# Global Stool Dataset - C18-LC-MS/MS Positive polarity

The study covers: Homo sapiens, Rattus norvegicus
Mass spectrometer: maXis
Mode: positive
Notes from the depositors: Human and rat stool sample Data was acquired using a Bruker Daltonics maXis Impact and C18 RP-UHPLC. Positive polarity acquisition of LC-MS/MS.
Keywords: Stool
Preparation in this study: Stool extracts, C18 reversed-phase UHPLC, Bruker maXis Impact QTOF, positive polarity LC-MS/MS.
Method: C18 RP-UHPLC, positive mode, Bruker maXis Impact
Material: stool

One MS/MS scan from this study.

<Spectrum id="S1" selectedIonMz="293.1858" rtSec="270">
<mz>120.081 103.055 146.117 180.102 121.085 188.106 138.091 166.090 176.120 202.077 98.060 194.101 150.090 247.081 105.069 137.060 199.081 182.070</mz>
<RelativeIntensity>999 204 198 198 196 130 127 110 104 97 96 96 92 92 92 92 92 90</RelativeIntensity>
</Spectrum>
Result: Best ion formula, uncertain: C16H25N2O3+.
Candidates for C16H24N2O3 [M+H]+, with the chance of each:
  2-(hexylcarbamoylamino)-3-phenylpropanoic acid, CCCCCCNC(=O)NC(Cc1ccccc1)C(=O)O 0.10
  other 0.90
Annotated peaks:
  m/z 188.106 C12H14NO+ (C4H11NO2 lost)
  m/z 150.090 C9H12NO+ (C7H13NO2 lost)
  m/z 146.117 C7H16NO2+ (C9H9NO lost)
  m/z 138.091 C8H12NO+ (C8H13NO2 lost)
  m/z 137.060 C8H9O2+ (C8H16N2O lost)
  m/z 120.081 C8H10N+ (C8H15NO3 lost)
  m/z 105.069 C8H9+ (C8H16N2O3 lost)
  m/z 103.055 C8H7+ (C8H18N2O3 lost)
  m/z 98.060 C5H8NO+ (C11H17NO2 lost)
